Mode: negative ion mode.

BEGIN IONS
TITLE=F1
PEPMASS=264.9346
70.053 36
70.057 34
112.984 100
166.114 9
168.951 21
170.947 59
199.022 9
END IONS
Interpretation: Reads as inorganic or metal-containing ion. Estimated probability 0.80. Elutes at 1829 s. CE 21.5.

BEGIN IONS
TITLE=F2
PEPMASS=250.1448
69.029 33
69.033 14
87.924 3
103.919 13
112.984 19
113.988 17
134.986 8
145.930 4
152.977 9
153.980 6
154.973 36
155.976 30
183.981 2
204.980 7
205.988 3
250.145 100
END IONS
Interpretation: Reads as inorganic or metal-containing ion. Estimated probability 0.80. The spectrum may be mixed. Elutes at 1825 s. CE 21.5.

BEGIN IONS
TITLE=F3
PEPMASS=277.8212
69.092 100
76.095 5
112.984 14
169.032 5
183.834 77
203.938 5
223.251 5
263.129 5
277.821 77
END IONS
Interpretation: Reads as inorganic or metal-containing ion. This scan alone may not settle the call. Estimated probability 0.78. Elutes at 1821 s. CE 21.5.

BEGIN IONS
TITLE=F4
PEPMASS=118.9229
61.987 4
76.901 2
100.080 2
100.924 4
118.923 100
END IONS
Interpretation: Reads as inorganic or metal-containing ion. Estimated probability 0.65. The spectrum may be mixed. Elutes at 1828 s. CE 21.5.

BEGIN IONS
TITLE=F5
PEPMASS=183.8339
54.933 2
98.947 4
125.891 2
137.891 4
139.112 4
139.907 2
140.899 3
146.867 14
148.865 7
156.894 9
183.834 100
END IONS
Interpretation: Reads as inorganic or metal-containing ion. Estimated probability 0.80. Elutes at 1823 s. CE 21.5.

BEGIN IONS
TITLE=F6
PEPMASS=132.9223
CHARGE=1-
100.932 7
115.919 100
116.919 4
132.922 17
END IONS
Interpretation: Reads as inorganic or metal-containing ion. This scan alone may not settle the call. Estimated probability 0.78. Elutes at 1824 s. CE 21.5.

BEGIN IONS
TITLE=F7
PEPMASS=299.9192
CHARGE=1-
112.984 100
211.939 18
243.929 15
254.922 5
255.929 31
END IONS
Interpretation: Reads as inorganic or metal-containing ion. Estimated probability 0.80. Elutes at 1827 s. CE 21.5.

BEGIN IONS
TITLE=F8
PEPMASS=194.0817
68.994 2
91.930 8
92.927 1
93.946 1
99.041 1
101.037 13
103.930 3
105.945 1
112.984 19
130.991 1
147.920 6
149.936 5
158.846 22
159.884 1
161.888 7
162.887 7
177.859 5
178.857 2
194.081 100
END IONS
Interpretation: Reads as inorganic or metal-containing ion. This scan alone may not settle the call. Estimated probability 0.78. The spectrum may be mixed. Elutes at 1822 s. CE 21.5.

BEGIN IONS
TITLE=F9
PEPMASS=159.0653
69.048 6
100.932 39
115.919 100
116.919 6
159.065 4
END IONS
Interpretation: Reads as inorganic or metal-containing ion. Estimated probability 0.80. The spectrum may be mixed. Elutes at 1820 s. CE 21.5.

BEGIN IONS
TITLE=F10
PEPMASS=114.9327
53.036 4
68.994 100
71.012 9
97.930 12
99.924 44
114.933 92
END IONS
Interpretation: Reads as inorganic or metal-containing ion. This scan alone may not settle the call. Estimated probability 0.78. The spectrum may be mixed. Elutes at 1821 s. CE 21.5.

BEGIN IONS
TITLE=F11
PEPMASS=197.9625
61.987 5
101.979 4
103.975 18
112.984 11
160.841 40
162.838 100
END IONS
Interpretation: Reads as inorganic or metal-containing ion. Estimated probability 0.80. The spectrum may be mixed. Elutes at 1825 s. CE 21.5.

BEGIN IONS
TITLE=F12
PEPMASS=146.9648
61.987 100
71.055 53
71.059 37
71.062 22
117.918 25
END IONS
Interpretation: Reads as inorganic or metal-containing ion. This scan alone may not settle the call. Estimated probability 0.78. The spectrum may be mixed. Elutes at 1822 s. CE 21.5.

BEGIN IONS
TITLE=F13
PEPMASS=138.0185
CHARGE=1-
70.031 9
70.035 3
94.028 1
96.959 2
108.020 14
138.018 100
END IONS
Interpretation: Reads as inorganic or metal-containing ion. This scan alone may not settle the call. Estimated probability 0.78. Elutes at 1825 s. CE 21.5.

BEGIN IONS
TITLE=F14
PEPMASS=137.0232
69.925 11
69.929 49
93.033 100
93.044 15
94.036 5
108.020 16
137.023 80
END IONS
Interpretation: Reads as inorganic or metal-containing ion. This scan alone may not settle the call. Estimated probability 0.78. Elutes at 1824 s. CE 21.5.

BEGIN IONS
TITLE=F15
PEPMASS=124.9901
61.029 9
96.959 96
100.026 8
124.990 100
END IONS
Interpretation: Reads as inorganic or metal-containing ion. This scan alone may not settle the call. Estimated probability 0.78. Elutes at 1823 s. CE 21.5.

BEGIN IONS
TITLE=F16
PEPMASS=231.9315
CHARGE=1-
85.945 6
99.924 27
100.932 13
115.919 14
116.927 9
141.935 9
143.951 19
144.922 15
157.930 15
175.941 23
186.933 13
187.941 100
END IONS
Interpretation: Reads as inorganic or metal-containing ion. Estimated probability 0.80. Elutes at 1829 s. CE 21.5.

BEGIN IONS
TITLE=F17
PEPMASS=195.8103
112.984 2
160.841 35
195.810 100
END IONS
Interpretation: Reads as inorganic or metal-containing ion. Estimated probability 0.65. Elutes at 1827 s. CE 21.5.

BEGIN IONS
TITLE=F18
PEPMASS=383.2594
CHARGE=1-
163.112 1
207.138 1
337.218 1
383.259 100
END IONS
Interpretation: Likely formula C25H36O3 ([M-H]-, ion C25H35O3-). Estimated probability 0.99. Elutes at 1828 s. CE 21.5.
Peaks: m/z 207.138 C13H19O2-; m/z 337.218 C23H29O2-; m/z 383.259 C25H35O3- (precursor)

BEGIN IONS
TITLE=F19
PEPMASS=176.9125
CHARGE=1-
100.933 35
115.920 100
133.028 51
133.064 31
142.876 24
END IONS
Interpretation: Reads as inorganic or metal-containing ion. Estimated probability 0.80. The spectrum may be mixed. Elutes at 1823 s. CE 21.5.

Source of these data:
Organism or sample type: Solanum lycopersicum
Acquired on: Thermo Q Exactive Plus Orbitrap
Study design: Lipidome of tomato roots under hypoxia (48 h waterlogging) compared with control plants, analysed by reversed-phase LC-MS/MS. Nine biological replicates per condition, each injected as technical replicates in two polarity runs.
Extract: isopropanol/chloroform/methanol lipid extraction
Strain: Moneymaker
Treatment: control (no waterlogging)
Method: C30 reversed phase, negative mode
Material: roots
Study: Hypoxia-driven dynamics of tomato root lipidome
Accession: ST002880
